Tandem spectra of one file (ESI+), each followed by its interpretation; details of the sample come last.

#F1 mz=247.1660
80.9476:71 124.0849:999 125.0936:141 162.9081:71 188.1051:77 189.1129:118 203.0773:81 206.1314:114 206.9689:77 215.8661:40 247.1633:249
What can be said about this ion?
Ion formula probably C12H19N6+. A better scan would help confirm this. Some main peaks are unassigned, so the spectrum may be mixed. Elutes at 831 s.

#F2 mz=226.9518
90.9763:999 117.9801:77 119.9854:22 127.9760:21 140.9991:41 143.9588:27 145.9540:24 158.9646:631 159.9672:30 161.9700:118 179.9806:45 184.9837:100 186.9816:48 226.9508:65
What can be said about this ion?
Likely inorganic or metal-containing ion. Elutes at 826 s.

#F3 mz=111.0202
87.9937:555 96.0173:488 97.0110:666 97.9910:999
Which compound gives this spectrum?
Ion formula probably C2H8O3P+. Elutes at 845 s.

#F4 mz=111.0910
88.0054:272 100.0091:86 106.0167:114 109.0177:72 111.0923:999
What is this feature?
Ion formula probably C6H11N2+. A better scan would help confirm this. Elutes at 835 s.

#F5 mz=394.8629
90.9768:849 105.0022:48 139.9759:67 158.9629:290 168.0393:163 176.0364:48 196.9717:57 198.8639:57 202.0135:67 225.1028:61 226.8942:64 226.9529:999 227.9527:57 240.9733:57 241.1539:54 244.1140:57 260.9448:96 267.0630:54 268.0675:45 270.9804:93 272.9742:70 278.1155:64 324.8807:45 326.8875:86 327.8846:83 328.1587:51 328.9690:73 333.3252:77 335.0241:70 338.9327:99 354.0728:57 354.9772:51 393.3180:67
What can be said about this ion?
Likely inorganic or metal-containing ion. A better scan would help confirm this. Elutes at 832 s.

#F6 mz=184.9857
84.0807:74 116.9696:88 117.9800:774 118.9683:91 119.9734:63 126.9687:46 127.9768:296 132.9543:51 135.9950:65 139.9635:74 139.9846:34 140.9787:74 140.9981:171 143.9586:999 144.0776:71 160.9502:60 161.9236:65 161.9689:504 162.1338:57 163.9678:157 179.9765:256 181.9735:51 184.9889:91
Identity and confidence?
Likely inorganic or metal-containing ion. Elutes at 843 s.

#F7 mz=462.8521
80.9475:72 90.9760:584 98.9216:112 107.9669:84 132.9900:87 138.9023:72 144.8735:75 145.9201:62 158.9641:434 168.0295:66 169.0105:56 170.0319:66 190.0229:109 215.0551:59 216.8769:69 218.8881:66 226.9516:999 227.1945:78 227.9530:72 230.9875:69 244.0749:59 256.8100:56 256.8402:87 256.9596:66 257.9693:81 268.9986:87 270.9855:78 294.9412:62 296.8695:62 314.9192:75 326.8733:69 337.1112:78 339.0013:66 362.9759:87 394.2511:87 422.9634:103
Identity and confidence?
Likely inorganic or metal-containing ion. A better scan would help confirm this. Elutes at 826 s.

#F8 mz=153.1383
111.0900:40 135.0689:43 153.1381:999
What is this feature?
Ion formula probably C9H17N2+. A better scan would help confirm this. Elutes at 845 s.

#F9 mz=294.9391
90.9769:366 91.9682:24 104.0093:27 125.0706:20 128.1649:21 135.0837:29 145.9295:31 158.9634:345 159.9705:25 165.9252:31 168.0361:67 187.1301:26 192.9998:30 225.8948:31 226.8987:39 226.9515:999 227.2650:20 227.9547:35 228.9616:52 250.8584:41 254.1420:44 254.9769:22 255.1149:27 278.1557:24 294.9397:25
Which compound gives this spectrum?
Likely salt cluster ion: C4O4F6Na3+. Elutes at 823 s.

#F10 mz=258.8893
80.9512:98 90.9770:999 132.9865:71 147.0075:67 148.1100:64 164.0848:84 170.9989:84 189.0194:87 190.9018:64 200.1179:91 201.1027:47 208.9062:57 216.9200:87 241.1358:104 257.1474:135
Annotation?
Likely salt cluster ion: CH5O4Cl2Na3K+. A better scan would help confirm this. Elutes at 851 s.

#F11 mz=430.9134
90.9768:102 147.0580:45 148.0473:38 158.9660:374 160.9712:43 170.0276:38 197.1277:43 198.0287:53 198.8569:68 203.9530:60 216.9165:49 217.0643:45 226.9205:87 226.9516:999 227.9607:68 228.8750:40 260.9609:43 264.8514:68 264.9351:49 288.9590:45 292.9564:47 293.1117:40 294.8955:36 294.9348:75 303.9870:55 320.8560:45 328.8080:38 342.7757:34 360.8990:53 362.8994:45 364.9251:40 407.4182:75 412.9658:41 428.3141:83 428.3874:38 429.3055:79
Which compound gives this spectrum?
Likely inorganic or metal-containing ion. A better scan would help confirm this. Elutes at 823 s.

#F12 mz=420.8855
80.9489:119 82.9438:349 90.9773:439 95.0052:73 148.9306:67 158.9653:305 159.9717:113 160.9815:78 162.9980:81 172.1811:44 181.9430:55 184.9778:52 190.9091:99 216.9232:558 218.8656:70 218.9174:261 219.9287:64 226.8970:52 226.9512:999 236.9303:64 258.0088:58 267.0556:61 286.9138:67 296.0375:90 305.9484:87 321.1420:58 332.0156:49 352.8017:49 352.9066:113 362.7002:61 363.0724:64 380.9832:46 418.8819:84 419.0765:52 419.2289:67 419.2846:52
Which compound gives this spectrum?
Likely inorganic or metal-containing ion. A better scan would help confirm this. Elutes at 836 s.

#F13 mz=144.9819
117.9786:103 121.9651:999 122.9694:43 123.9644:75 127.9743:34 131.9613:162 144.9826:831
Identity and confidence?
Likely inorganic or metal-containing ion. Elutes at 837 s.

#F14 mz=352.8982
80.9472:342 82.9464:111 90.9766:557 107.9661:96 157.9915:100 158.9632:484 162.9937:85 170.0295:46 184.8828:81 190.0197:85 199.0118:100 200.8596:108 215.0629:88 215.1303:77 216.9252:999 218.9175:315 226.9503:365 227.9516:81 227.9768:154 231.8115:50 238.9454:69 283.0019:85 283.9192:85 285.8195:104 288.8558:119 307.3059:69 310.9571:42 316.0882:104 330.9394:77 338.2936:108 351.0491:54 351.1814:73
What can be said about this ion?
Likely inorganic or metal-containing ion. Elutes at 827 s.

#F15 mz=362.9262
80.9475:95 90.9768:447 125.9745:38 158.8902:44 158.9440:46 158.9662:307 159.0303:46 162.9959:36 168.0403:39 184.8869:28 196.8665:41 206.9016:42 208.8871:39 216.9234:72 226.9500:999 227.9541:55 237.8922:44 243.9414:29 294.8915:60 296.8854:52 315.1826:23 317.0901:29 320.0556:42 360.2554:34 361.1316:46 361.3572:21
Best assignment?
Likely inorganic or metal-containing ion. Elutes at 832 s.

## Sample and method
MS platform: maXis
Run type: pooled QC
Dataset: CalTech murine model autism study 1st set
